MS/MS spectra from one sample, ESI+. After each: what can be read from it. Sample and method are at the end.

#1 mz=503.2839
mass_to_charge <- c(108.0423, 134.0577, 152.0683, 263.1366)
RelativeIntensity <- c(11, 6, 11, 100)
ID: Formula candidates: C24H40N4NaO6+ (100% of fragment height). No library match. Observed at 8.6 min.

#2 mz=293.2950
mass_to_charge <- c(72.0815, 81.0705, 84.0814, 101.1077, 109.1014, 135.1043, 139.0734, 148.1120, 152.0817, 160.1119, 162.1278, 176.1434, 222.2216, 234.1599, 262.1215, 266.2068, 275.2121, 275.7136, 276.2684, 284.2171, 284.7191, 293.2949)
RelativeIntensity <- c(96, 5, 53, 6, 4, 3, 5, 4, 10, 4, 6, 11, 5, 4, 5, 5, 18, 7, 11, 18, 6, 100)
label <- c("C4H10N+", "C6H9+", "C5H10N+", "C5H13N2+", "C8H13+", NA, NA, "C10H14N+", NA, NA, NA, NA, "C15H28N+ (C4H9N lost)", NA, NA, NA, NA, NA, "C19H34N+ (NH3 lost)", NA, NA, "C19H37N2+ precursor")
ID: Likely formula C19H36N2 ([M+H]+, ion C19H37N2+). Observed at 8.7 min.
Structure candidates for C19H36N2 [M+H]+, most likely first: CC(C)=CCCC(C)=CCCC(C)=CCNCCCCN 0.15 | other 0.85

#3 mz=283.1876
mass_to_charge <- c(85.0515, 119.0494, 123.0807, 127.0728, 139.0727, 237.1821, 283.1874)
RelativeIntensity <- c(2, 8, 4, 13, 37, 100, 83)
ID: Losses from the precursor: CH2O2 to 237.1821. Formula: undetermined. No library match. Observed at 8.8 min.

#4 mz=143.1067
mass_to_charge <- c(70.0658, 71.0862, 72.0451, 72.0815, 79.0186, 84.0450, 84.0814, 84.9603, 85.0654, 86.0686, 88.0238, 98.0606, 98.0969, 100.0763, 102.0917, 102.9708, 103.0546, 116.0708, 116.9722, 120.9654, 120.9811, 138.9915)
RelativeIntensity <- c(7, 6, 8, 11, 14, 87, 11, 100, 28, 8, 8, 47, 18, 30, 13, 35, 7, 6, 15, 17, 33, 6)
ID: Fragments with one fitting formula: 102.0917 C5H12NO+, 100.0763 C5H10NO+, 98.0969 C6H12N+, 98.0606 C5H8NO+, 85.0654 C5H9O+, 84.0814 C5H10N+, 84.0450 C4H6NO+, 72.0815 C4H10N+, 72.0451 C3H6NO+, 71.0862 C5H11+, 70.0658 C4H8N+. Often a marker: 84.0450 (glutamate or glutamine fragment); isomers are possible. Formula: undetermined. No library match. Observed at 8.8 min.

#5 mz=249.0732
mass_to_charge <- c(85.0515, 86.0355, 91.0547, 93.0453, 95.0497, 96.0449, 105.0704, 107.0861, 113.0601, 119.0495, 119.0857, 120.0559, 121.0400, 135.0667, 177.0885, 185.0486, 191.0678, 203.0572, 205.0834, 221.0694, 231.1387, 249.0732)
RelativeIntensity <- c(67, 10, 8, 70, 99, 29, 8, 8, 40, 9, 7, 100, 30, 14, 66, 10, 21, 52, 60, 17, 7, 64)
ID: Losses from the precursor: CO2 to 205.0834. Fragments with one fitting formula: 135.0667 C6H7N4+, 120.0559 C6H6N3+, 119.0857 C9H11+, 113.0601 C6H9O2+, 107.0861 C8H11+, 105.0704 C8H9+, 95.0497 C6H7O+, 91.0547 C7H7+. Formula candidates: C9H9N6O3+ (88% of fragment height). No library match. Observed at 8.8 min.

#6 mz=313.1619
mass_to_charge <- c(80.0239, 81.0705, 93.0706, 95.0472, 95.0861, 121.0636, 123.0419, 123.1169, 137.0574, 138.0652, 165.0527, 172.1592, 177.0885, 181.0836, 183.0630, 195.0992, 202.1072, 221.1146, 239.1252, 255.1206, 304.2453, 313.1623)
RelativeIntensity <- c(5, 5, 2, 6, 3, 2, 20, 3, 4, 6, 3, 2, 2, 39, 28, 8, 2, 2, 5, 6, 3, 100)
label <- c(NA, "C6H9+", "C7H9+", "C4H8NaO+", "C7H11+", "C6H10NaO+", "C5H8NaO2+", "C9H15+", "C6H10NaO2+", NA, "C7H10NaO3+", NA, "C9H14NaO2+", "C8H14NaO3+", "C7H12NaO4+", "C9H16NaO3+", NA, "C11H18NaO3+ (C3H8O3 lost)", "C11H20NaO4+ (C3H6O2 lost)", "C11H20NaO5+ (C3H6O lost)", NA, "C14H26NaO6+ precursor")
ID: Likely formula C14H26O6 ([M+Na]+, ion C14H26NaO6+). Observed at 9.0 min.

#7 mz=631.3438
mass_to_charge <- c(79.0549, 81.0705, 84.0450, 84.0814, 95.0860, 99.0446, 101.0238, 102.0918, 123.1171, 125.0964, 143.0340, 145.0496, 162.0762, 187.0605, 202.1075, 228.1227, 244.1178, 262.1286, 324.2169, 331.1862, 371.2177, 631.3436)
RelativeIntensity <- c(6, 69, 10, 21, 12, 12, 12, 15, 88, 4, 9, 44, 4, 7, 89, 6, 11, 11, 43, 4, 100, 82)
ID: Formula candidates: C30H51N2O12+ (97% of fragment height). If C30H51N2O12+: main product ions: 371.2177 C18H31N2O6+, 331.1862 C15H27N2O6+, 324.2169 C18H30NO4+, 262.1286 C11H20NO6+, 244.1178 C11H18NO5+, 228.1227 C11H18NO4+, 202.1075 C9H16NO4+, 187.0605 C8H11O5+, 162.0762 C6H12NO4+, 145.0496 C6H9O4+, 143.0340 C6H7O4+, 125.0964 C8H13O+, 123.1171 C9H15+, 102.0918 C5H12NO+, 101.0238 C4H5O3+, 99.0446 C5H7O2+, 95.0860 C7H11+, 84.0814 C5H10N+, 84.0450 C4H6NO+, 81.0705 C6H9+, 79.0549 C6H7+. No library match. Observed at 9.0 min.

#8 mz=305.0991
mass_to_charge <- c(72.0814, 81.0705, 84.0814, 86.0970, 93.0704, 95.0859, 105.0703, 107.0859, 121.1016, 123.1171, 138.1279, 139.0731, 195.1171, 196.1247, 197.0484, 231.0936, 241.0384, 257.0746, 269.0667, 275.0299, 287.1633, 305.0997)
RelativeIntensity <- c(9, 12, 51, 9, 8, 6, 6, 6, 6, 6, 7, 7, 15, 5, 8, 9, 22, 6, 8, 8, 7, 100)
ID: Fragments with one fitting formula: 123.1171 C9H15+, 121.1016 C9H13+, 107.0859 C8H11+, 105.0703 C8H9+, 95.0859 C7H11+, 93.0704 C7H9+, 86.0970 C5H12N+, 84.0814 C5H10N+, 81.0705 C6H9+, 72.0814 C4H10N+. Often a marker: 86.0970 (leucine or isoleucine immonium), 84.0814 (lysine or pipecolate immonium); isomers are possible. Formula: undetermined. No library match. Observed at 9.0 min.

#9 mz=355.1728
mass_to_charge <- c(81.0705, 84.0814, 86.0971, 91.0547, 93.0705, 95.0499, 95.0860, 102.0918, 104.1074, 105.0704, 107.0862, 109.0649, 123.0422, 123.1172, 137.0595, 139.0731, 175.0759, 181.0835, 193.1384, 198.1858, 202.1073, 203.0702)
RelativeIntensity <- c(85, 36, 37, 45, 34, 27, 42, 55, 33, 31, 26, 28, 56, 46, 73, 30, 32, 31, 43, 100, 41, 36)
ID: Fragments with one fitting formula: 123.1172 C9H15+, 109.0649 C7H9O+, 107.0862 C8H11+, 105.0704 C8H9+, 104.1074 C5H14NO+, 102.0918 C5H12NO+, 95.0860 C7H11+, 95.0499 C6H7O+, 93.0705 C7H9+, 91.0547 C7H7+, 86.0971 C5H12N+, 84.0814 C5H10N+, 81.0705 C6H9+. Often a marker: 104.1074 (choline), 91.0547 (benzyl or tropylium), 86.0971 (leucine or isoleucine immonium); isomers are possible. Formula: undetermined. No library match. Observed at 9.0 min.

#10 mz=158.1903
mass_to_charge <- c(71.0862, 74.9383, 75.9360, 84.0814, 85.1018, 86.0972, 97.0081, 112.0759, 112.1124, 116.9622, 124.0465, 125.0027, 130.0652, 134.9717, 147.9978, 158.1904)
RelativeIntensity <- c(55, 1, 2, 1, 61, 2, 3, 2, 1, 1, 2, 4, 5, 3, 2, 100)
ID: Formula candidates: C10H24N+ (48% of fragment height). The first would be C10H23N as [M+H]+. If C10H24N+: fragments: 85.1018 C6H13+, 71.0862 C5H11+. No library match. Observed at 9.0 min.

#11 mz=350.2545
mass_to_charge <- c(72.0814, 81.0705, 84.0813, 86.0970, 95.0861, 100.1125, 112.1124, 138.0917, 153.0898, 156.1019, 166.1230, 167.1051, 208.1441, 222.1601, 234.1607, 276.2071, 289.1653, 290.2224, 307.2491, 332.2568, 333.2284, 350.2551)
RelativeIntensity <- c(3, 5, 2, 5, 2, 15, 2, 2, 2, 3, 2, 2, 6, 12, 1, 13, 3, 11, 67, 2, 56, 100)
label <- c("C4H10N+", "C6H9+", NA, "C5H12N+", NA, "C6H14N+", NA, NA, NA, "C8H14NO2+", NA, NA, "C11H18N3O+", "C12H20N3O+", NA, "C16H26N3O+ (C2H6N2O lost)", NA, "C17H28N3O+ (CH4N2O lost)", "C17H31N4O+ (HNCO lost)", NA, "C18H29N4O2+ (NH3 lost)", "C18H32N5O2+ precursor")
ID: Tentative composition C18H32N5O2+. Observed at 9.0 min.

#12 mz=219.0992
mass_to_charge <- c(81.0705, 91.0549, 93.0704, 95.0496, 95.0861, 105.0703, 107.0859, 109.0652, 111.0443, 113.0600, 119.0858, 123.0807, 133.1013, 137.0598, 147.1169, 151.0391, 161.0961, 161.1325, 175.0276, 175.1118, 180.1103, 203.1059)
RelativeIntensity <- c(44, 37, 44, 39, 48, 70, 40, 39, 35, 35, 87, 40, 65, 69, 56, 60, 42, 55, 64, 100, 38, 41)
label <- c("C6H9+", "C7H7+", "C7H9+", "C6H7O+", "C7H11+", "C8H9+", "C8H11+", "C7H9O+", "C6H7O2+", "C6H9O2+", "C9H11+", "C8H11O+ (C3H5NaO2 lost)", "C10H13+ (CH3NaO3 lost)", "C8H9O2+ (C3H7NaO lost)", NA, NA, "C11H13O+ (H3NaO2 lost)", NA, NA, NA, NA, NA)
ID: Ion formula C11H16NaO3+; adduct and structure open. Likely class: Benzofurans. Another ion of the same compound would help confirm this. Observed at 9.1 min.

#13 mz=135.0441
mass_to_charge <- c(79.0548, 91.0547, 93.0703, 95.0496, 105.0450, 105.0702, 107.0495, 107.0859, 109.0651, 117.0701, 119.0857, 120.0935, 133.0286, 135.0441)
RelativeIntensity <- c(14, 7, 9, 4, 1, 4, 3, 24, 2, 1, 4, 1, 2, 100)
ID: Ion formula C8H7O2+; adduct and structure open. Observed at 9.1 min.

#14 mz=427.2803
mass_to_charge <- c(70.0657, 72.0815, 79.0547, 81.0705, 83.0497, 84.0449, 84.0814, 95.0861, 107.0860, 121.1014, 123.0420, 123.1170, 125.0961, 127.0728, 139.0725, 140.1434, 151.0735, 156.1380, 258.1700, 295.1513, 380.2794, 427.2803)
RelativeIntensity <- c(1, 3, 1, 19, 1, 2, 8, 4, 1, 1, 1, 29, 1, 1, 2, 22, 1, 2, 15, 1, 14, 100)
label <- c(NA, "C4H10N+", NA, "C6H9+", NA, "C4H6NO+", "C5H10N+", "C7H11+", NA, NA, NA, "C9H15+", NA, NA, "C3H11N2O4+", "C9H18N+", NA, "C9H18NO+", "C13H24NO4+", NA, NA, "C22H39N2O6+ precursor")
ID: Tentative composition C22H39N2O6+. Observed at 9.1 min.

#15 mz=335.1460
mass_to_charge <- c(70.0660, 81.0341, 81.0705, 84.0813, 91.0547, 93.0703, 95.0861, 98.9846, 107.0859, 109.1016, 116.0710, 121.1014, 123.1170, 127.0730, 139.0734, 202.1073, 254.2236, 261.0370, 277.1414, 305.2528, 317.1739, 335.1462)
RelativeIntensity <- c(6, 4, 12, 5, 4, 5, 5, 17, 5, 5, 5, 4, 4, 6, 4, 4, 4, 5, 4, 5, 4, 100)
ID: Fragments with one fitting formula: 123.1170 C9H15+, 121.1014 C9H13+, 116.0710 C5H10NO2+, 109.1016 C8H13+, 107.0859 C8H11+, 95.0861 C7H11+, 93.0703 C7H9+, 91.0547 C7H7+, 84.0813 C5H10N+, 81.0705 C6H9+, 81.0341 C5H5O+. Often a marker: 91.0547 (benzyl or tropylium), 84.0813 (lysine or pipecolate immonium); isomers are possible. Formula: undetermined. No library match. Observed at 9.2 min.

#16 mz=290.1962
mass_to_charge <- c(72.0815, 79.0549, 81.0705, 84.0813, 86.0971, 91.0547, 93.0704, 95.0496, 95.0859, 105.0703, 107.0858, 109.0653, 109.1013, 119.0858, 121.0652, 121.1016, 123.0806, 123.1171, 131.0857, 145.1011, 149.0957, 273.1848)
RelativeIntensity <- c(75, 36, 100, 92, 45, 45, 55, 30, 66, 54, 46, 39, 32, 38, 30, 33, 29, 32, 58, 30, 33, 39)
label <- c("C4H10N+", "C6H7+", "C6H9+", "C5H10N+", "C5H12N+", "C7H7+", "C7H9+", "C6H7O+", "C7H11+", "C8H9+", "C8H11+", "C7H9O+", "C8H13+", "C9H11+", "C8H9O+", "C9H13+", "C8H11O+", "C9H15+", "C10H11+", "C11H13+", "C10H13O+", NA)
ID: Tentative composition C14H28NO5+. Observed at 9.2 min.

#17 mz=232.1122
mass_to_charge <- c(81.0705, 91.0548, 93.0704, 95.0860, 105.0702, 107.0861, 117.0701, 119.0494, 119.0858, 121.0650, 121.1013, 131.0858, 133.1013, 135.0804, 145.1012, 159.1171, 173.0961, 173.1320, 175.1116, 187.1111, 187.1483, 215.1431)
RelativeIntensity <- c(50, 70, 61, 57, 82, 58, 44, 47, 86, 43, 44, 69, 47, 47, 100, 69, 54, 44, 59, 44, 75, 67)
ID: Formula candidates: C17H14N+ (52% of fragment height). If C17H14N+: fragments: 117.0701 C9H9+, 105.0702 C8H9+, 93.0704 C7H9+, 91.0548 C7H7+. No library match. Observed at 9.3 min.

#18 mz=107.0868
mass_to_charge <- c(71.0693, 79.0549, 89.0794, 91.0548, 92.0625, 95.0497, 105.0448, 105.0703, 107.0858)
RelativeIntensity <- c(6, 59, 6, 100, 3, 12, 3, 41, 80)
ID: Losses from the precursor: C2H4 to 79.0549. Fragments with one fitting formula: 105.0703 C8H9+, 91.0548 C7H7+, 79.0549 C6H7+. Often a marker: 91.0548 (benzyl or tropylium); isomers are possible. Formula: undetermined. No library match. Observed at 9.4 min.

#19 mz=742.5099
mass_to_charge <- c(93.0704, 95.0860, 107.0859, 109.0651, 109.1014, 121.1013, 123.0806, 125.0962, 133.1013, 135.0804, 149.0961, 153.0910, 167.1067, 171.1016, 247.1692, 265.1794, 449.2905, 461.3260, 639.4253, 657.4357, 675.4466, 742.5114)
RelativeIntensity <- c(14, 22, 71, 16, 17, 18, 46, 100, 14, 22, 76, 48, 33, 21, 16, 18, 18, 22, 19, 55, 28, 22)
label <- c("C7H9+", "C7H11+", "C8H11+", "C7H9O+", "C8H13+", "C9H13+", "C8H11O+", "C8H13O+", "C10H13+", "C9H11O+", "C10H13O+", "C9H13O2+", "C10H15O2+", "C9H15O3+", "C16H23O2+", NA, "C26H41O6+", "C28H45O5+", "C39H59O7+", "C39H61O8+ (CH11NO3 lost)", "C39H63O9+ (CH9NO2 lost)", "C40H72NO11+ precursor")
ID: Tentatively Nigericin, COC1CC(CC2CCC(C)C(C(C)C(=O)O)O2)OC2(OC(C)(C3CCC(C)(C4OC(C5OC(O)(CO)C(C)CC5C)CC4C)O3)CC2C)C1C (C40H68O11, [M+NH4]+). Observed at 9.5 min.
Structure candidates for C40H68O11 [M+NH4]+, most likely first: Nigericin, COC1CC(CC2CCC(C)C(C(C)C(=O)O)O2)OC2(OC(C)(C3CCC(C)(C4OC(C5OC(O)(CO)C(C)CC5C)CC4C)O3)CC2C)C1C 0.53 | Abierixin, COC1CC(CC(O)CCC(C)C=C(C)C(=O)O)OC2(OC(C)(C3CCC(C)(C4OC(C5OC(O)(CO)C(C)CC5C)CC4C)O3)CC2C)C1C 0.12 | CC1CC(C)C(O)(CO)OC1C1CC(C)C(C2(C)CCC(C3(C)CC(C)C4(OC(CC5CCC(C)C(C(C)C(=O)O)O5)CC(CO)C4C)O3)O2)O1 0.04 | other 0.31

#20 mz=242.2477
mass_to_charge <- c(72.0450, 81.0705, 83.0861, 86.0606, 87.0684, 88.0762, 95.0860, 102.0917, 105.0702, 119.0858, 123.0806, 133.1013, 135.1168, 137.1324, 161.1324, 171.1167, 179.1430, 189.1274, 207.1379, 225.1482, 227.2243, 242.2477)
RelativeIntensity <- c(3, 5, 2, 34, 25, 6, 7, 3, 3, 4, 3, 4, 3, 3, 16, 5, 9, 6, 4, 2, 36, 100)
label <- c("C3H6NO+", "C6H9+", "C6H11+", "C4H8NO+", NA, "C4H10NO+", "C7H11+", "C5H12NO+", NA, NA, NA, NA, NA, NA, NA, NA, NA, NA, NA, NA, NA, "C15H32NO+ precursor")
ID: Likely formula C15H31NO ([M+H]+, ion C15H32NO+). Observed at 9.6 min.

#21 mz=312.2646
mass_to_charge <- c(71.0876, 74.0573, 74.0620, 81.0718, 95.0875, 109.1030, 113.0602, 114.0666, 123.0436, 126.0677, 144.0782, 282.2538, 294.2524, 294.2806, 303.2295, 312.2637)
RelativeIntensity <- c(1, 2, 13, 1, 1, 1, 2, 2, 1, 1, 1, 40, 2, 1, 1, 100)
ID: Losses from the precursor: CH2O to 282.2538. Fragments with one fitting formula: 114.0666 C4H8N3O+, 113.0602 C6H9O2+. Formula: undetermined. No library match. Observed at 9.6 min.

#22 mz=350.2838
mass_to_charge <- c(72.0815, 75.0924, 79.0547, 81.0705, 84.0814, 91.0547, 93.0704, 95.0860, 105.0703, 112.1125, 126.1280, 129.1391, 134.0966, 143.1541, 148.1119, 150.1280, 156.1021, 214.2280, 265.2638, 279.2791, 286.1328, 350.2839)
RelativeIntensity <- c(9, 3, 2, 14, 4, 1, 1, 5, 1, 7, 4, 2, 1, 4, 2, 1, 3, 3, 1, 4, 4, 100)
label <- c("C4H10N+", NA, "C6H7+", "C6H9+", "C5H10N+", "C7H7+", "C7H9+", "C7H11+", "C8H9+", "C7H14N+", "C8H16N+", NA, "C9H12N+", NA, "C10H14N+", "C10H16N+", NA, NA, NA, NA, NA, "C25H36N+ precursor")
ID: Tentative composition C25H36N+. Observed at 9.6 min.
Structure candidates for C25H35N [M+H]+, most likely first: CC1=C2CC34CCC(C)C2(CC1)C3(C)CC#CCC1CCCC12CN2C4 0.31 | CC1CCC2(C)C(=CCC3C2CCC2(C)C(c4cccnc4)CCC32)C1 0.05 | other 0.64

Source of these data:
Study organism: Streptomyces
MS platform: Q Exactive
Extract: methanol
Dataset: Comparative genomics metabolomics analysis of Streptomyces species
